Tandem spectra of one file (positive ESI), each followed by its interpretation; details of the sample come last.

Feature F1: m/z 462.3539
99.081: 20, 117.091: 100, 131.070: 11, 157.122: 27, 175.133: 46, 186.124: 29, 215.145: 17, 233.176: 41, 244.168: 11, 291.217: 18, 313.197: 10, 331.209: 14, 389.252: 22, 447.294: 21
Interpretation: Ranked ion formulas (unconfirmed): C23H48N3O6+, score 0.25. Eluted at 6.6 min.

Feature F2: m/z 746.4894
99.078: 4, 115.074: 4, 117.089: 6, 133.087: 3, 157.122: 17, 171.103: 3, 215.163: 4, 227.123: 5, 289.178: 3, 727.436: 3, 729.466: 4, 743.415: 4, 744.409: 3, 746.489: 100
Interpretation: Ranked ion formulas (unconfirmed): C41H68N3O9+, score 0.10. Precursor loses NH3 to 729.466. Eluted at 5.3 min.

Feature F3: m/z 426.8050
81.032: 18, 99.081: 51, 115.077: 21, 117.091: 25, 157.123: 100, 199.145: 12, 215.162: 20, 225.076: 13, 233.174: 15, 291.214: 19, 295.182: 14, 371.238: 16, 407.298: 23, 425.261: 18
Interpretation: Small ions: 157.123 C9H17O2+, 99.081 C6H11O+. Eluted at 7.3 min.

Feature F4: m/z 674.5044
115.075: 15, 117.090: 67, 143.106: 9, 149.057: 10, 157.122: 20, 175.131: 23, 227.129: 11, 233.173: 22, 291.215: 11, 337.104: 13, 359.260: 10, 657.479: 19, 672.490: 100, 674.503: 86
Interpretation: Ion formula probably C33H72NO12+. (p = 0.57). Eluted at 5.7 min.
Chance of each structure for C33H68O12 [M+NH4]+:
  0.20 PPG (11), CC(O)COC(C)COC(C)COC(C)COC(C)COC(C)COC(C)COC(C)COC(C)COC(C)COC(C)CO
  0.80 not listed

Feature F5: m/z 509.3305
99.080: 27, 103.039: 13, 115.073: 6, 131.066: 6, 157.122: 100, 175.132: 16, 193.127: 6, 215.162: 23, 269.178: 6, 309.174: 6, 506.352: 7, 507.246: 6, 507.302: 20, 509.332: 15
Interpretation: Ion formula probably C25H49O10+. This ion alone may not settle the call. (p = 0.64). Eluted at 5.2 min.

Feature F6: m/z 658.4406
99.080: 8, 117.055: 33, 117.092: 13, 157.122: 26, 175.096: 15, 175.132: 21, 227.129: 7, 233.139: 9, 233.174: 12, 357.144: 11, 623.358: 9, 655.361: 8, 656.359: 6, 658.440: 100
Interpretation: Ranked ion formulas (unconfirmed): C33H66NNaO8P+, score 0.18; C35H65NO8P+, score 0.09. Small ions: 117.092 C6H13O2+, 117.055 C5H9O3+. Eluted at 5.3 min.

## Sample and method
Species named by the depositors: Homo sapiens
MS platform: maXis
Preparation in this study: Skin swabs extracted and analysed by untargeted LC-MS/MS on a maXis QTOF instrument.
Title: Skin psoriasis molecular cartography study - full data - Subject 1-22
